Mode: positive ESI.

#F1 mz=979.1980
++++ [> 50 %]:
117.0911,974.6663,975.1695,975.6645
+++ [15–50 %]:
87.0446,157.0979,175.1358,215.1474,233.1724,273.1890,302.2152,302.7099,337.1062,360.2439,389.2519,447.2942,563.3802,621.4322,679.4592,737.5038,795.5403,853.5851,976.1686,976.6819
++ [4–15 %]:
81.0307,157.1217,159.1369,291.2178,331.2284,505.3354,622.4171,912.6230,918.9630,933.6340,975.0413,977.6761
Low-mass fragments fit 117.0911 C6H13O2+, 87.0446 C4H7O2+. Formula: undetermined. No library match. Elutes at 10.0 min.

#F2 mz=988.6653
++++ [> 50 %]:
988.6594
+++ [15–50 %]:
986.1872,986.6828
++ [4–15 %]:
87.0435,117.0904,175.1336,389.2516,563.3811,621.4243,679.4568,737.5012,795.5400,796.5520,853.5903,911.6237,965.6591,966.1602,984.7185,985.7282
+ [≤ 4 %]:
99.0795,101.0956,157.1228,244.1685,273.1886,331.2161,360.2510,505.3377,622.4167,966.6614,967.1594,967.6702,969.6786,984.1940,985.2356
Low-mass fragments fit 157.1228 C9H17O2+, 87.0435 C4H7O2+. Formula: undetermined. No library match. Elutes at 10.1 min.

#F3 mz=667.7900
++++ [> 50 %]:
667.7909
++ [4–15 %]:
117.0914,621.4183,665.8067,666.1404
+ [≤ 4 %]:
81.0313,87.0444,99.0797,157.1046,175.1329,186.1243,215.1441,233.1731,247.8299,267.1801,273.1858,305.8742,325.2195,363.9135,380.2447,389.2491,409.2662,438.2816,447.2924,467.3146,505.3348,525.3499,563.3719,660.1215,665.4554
Likely inorganic or metal-containing ion. A better scan would help confirm this. Elutes at 10.0 min.

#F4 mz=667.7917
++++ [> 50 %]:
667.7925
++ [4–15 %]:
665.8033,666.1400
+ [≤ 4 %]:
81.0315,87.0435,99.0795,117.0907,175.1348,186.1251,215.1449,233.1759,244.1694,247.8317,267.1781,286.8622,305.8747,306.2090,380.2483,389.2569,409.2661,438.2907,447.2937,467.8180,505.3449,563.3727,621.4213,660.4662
Likely inorganic or metal-containing ion. A better scan would help confirm this. Elutes at 10.0 min.

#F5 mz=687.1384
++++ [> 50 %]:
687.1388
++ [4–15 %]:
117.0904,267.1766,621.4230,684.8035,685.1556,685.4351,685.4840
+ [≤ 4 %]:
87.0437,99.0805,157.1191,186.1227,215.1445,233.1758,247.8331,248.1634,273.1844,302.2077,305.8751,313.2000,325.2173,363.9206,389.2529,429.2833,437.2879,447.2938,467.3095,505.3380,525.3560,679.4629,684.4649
Low-mass fragments fit 99.0805 C6H11O+, 87.0437 C4H7O2+. Formula: undetermined. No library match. Elutes at 10.2 min.

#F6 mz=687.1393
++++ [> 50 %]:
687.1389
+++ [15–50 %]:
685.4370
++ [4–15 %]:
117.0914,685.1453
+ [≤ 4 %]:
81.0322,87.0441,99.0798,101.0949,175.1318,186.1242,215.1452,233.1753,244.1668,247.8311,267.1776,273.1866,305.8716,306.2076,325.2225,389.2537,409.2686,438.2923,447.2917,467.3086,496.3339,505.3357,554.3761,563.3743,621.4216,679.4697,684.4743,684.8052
Low-mass fragments fit 117.0914 C6H13O2+, 87.0441 C4H7O2+. Formula: undetermined. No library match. Elutes at 10.2 min.

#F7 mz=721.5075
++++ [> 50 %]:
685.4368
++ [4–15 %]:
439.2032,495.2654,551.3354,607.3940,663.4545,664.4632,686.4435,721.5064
Best ion formula, uncertain: C44H70N2O4P+. This ion alone may not settle the call. Some main peaks are unassigned, so the spectrum may be mixed. Elutes at 10.3 min.

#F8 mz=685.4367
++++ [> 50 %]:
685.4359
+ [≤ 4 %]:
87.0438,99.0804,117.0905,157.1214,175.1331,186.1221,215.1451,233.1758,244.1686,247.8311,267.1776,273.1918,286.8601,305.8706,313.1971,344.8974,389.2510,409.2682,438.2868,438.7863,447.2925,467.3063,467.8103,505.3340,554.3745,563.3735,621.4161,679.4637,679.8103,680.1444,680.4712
Best ion formula, uncertain: C42H63NaO4P+. This ion alone may not settle the call. Elutes at 10.3 min.

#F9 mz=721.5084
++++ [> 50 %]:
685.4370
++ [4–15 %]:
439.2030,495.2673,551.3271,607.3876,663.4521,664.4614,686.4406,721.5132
Best ion formula, uncertain: C44H70N2O4P+. This ion alone may not settle the call. Some main peaks are unassigned, so the spectrum may be mixed. Elutes at 10.3 min.

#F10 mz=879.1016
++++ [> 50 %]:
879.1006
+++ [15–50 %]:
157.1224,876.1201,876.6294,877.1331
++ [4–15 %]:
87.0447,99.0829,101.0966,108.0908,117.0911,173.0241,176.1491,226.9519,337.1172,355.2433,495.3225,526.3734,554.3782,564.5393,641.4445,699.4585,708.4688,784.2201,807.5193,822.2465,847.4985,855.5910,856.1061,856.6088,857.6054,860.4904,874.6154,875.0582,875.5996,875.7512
Low-mass fragments fit 157.1224 C9H17O2+, 117.0911 C6H13O2+, 101.0966 C6H13O+, 87.0447 C4H7O2+. Formula: undetermined. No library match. Elutes at 10.0 min.

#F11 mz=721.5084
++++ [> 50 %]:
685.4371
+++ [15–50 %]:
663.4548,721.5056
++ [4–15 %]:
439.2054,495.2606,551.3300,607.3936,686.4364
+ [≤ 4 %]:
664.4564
Best ion formula, uncertain: C44H70N2O4P+. This ion alone may not settle the call. Some main peaks are unassigned, so the spectrum may be mixed. Elutes at 10.3 min.

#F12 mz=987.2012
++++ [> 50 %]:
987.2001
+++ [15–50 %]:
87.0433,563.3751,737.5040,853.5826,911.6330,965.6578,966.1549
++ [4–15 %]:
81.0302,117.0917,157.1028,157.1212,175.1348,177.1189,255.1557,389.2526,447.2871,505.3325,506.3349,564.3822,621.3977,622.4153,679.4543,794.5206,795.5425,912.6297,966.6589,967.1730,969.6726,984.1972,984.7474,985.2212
Low-mass fragments fit 117.0917 C6H13O2+, 87.0433 C4H7O2+. Formula: undetermined. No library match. Elutes at 10.1 min.

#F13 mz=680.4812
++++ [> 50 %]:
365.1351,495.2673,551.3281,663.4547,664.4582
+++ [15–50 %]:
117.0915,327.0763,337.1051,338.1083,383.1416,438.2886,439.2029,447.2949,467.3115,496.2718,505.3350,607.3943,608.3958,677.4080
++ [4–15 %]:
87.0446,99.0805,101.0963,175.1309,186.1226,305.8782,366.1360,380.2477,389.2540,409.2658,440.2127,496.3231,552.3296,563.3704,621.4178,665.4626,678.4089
Best ion formula, uncertain: C42H67NO4P+. Class: Organic phosphoric acids and derivatives. Elutes at 10.3 min.
Assigned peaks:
  99.0805 = C6H11O+
  101.0963 = C6H13O+
  327.0763 = C18H16O4P+
  383.1416 = C22H24O4P+
  438.2886 = C25H43O4P+•
  439.2029 = C26H32O4P+
  440.2127 = C26H33O4P+•
  495.2673 = C30H40O4P+ (loss of C12H27N)
  551.3281 = C34H48O4P+ (loss of C8H19N)
  663.4547 = C42H64O4P+ (loss of NH3)
  664.4582 = C42H65O4P+•

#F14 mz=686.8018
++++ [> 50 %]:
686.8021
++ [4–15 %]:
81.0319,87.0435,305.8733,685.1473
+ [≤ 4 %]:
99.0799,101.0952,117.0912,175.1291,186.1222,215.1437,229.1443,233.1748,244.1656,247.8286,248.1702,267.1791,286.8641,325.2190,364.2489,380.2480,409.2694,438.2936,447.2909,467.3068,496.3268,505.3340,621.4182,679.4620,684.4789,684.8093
Low-mass fragments fit 117.0912 C6H13O2+, 87.0435 C4H7O2+. Formula: undetermined. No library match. Elutes at 10.2 min.

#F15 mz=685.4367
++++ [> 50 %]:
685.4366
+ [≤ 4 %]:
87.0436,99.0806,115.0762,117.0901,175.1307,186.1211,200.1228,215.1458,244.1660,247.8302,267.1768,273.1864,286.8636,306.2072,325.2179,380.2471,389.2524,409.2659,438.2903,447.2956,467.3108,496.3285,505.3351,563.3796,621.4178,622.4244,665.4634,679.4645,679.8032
Best ion formula, uncertain: C42H63NaO4P+. This ion alone may not settle the call. Elutes at 10.3 min.

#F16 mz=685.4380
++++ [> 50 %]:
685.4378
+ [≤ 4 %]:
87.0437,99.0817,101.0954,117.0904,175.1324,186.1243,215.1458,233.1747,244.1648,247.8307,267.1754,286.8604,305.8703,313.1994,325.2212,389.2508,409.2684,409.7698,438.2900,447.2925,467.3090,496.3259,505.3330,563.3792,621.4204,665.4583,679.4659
Best ion formula, uncertain: C42H63NaO4P+. This ion alone may not settle the call. Elutes at 10.3 min.

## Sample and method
Organism or sample type: Homo sapiens
Instrument: maXis
Sample metadata: material: feces
Data set: Danone fermentation study
